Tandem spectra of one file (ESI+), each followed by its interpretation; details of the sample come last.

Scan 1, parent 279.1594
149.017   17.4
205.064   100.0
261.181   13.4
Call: The ion is C16H23O4+. This scan alone may not settle the call. Some main peaks are unassigned, so the spectrum may be mixed. RT 468 s.

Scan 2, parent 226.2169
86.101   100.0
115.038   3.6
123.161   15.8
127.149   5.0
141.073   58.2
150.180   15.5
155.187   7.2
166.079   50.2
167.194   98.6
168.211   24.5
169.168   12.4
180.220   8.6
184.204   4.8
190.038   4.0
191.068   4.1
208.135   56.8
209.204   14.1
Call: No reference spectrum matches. Formula: undetermined. By mass alone: 127.149 C9H19+. RT 417 s.

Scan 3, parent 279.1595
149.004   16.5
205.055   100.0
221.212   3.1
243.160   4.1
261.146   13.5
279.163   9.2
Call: The ion is C16H23O4+. This scan alone may not settle the call. Some main peaks are unassigned, so the spectrum may be mixed. RT 364 s.

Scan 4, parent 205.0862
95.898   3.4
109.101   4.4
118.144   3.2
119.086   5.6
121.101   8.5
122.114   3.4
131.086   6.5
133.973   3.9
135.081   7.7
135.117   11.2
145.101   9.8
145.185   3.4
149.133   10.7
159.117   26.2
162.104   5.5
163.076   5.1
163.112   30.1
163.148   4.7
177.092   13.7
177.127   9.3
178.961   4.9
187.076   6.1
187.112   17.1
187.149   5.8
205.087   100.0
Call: Ion formula probably C12H13O3+. This scan alone may not settle the call. RT 345 s.

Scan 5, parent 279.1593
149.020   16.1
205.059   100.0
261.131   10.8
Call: Ion formula probably C16H23O4+. This scan alone may not settle the call. Some main peaks are unassigned, so the spectrum may be mixed. RT 397 s.

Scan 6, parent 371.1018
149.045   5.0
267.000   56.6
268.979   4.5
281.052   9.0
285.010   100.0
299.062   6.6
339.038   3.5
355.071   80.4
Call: Reads as siloxane background ion. This scan alone may not settle the call. (p = 0.93). RT 446 s.

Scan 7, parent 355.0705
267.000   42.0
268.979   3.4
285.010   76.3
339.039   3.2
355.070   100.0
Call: Reads as siloxane background ion. (p = 0.95). RT 444 s.

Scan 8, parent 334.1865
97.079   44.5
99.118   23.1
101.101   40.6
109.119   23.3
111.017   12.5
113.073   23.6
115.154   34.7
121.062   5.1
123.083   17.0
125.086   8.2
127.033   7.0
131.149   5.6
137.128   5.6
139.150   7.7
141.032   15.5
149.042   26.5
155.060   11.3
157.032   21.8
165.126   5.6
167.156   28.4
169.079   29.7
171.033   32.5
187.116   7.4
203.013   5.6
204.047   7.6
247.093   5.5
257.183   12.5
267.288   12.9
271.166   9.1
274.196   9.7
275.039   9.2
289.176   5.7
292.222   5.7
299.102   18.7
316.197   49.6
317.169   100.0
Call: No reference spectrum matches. Formula: undetermined. By mass alone: 167.156 C10H19N2+, 99.118 C7H15+. RT 355 s.

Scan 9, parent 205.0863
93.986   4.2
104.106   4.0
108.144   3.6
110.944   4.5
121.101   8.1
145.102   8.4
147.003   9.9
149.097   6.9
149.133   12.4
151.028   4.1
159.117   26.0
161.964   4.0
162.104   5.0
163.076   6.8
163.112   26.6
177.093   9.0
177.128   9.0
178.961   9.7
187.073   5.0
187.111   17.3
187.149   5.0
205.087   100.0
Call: Ion formula probably C12H13O3+. This scan alone may not settle the call. RT 424 s.

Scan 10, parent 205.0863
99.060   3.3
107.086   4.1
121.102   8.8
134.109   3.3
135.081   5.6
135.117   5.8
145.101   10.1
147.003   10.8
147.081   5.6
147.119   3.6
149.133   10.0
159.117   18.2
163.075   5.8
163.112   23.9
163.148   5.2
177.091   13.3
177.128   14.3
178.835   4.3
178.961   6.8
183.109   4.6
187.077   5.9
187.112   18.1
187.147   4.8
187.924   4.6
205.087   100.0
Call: Ion formula probably C12H13O3+. This scan alone may not settle the call. RT 464 s.

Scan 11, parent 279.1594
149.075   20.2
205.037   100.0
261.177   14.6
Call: Ion formula probably C16H23O4+. This scan alone may not settle the call. Some main peaks are unassigned, so the spectrum may be mixed. RT 442 s.

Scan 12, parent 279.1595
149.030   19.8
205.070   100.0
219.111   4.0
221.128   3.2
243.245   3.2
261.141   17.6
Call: The ion is C16H23O4+. This scan alone may not settle the call. Some main peaks are unassigned, so the spectrum may be mixed. RT 328 s.

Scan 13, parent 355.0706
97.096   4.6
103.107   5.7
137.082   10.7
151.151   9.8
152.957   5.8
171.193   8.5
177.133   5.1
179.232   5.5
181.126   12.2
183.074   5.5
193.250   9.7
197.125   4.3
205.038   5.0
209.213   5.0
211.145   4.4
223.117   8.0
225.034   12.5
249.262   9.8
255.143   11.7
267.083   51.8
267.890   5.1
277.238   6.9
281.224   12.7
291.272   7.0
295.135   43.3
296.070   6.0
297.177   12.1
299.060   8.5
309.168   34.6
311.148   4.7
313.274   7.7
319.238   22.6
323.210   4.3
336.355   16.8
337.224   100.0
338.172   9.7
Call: Reads as siloxane background ion. This scan alone may not settle the call. (p = 0.93). RT 390 s.

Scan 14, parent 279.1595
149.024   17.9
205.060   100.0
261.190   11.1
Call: The ion is C16H23O4+. This scan alone may not settle the call. Some main peaks are unassigned, so the spectrum may be mixed. RT 420 s.

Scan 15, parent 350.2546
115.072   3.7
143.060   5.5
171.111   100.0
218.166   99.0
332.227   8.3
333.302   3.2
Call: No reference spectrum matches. Formula: undetermined. RT 435 s.

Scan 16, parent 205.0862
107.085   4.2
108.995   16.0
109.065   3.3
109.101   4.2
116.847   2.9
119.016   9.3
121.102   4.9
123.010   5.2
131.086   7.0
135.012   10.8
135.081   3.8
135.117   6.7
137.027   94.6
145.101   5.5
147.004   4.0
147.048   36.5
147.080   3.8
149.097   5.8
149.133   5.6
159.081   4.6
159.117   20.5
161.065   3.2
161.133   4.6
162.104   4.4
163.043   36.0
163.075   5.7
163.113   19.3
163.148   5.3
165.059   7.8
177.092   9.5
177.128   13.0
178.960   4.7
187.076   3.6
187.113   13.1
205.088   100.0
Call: Ion formula probably C12H13O3+. RT 368 s.

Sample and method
Mass spectrometer: LTQ Velos ETD
Sample metadata: run type: blank; method: lipidomics LC-MS/MS positive mode
Dataset: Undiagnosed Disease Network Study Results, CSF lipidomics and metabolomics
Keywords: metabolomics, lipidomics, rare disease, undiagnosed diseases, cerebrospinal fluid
